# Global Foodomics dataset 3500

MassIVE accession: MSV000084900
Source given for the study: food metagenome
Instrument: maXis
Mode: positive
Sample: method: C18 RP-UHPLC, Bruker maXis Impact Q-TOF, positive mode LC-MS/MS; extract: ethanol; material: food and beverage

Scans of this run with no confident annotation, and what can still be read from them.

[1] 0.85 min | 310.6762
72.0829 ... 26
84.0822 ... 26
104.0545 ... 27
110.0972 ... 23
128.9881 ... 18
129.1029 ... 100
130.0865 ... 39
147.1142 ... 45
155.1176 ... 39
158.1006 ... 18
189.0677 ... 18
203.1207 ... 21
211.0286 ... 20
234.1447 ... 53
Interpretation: Fragments with one fitting formula: 110.0972 C7H12N+, 84.0822 C5H10N+. Often a marker: 84.0822 (lysine or pipecolate immonium); isomers are possible.

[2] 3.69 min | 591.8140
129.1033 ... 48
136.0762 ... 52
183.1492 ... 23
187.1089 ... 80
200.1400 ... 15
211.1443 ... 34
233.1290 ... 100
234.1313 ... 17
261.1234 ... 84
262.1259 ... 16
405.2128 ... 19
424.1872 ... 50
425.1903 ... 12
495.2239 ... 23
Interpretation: Fragments with one fitting formula: 129.1033 C6H13N2O+.

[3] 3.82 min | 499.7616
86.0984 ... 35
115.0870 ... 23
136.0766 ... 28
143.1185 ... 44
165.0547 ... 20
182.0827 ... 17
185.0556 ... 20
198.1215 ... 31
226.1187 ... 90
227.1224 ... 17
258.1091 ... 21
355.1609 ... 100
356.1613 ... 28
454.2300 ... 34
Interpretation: Fragments with one fitting formula: 115.0870 C5H11N2O+.

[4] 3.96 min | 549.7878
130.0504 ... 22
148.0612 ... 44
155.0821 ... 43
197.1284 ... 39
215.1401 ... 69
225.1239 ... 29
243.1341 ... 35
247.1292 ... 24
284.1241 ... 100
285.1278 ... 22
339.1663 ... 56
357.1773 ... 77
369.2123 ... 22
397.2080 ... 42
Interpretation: Fragments with one fitting formula: 130.0504 C5H8NO3+.

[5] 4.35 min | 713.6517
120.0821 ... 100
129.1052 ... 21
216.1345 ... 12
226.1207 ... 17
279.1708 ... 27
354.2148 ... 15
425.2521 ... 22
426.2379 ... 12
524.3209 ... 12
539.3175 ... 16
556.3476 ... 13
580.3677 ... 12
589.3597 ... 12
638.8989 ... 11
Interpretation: Fragments with one fitting formula: 120.0821 C8H10N+. Often a marker: 120.0821 (phenylalanine immonium); isomers are possible.

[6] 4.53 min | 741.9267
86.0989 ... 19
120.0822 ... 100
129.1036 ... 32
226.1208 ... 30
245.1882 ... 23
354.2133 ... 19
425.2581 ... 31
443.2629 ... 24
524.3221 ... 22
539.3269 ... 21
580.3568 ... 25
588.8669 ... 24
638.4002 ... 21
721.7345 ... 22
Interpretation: Fragments with one fitting formula: 129.1036 C6H13N2O+, 120.0822 C8H10N+. Often a marker: 120.0822 (phenylalanine immonium); isomers are possible.

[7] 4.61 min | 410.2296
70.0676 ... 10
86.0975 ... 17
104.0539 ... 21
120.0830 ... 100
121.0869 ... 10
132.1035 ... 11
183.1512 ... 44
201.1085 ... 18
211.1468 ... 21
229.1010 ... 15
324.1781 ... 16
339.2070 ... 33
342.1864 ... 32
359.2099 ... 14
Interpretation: Fragments with one fitting formula: 132.1035 C6H14NO2+, 86.0975 C5H12N+. Often a marker: 86.0975 (leucine or isoleucine immonium); isomers are possible.
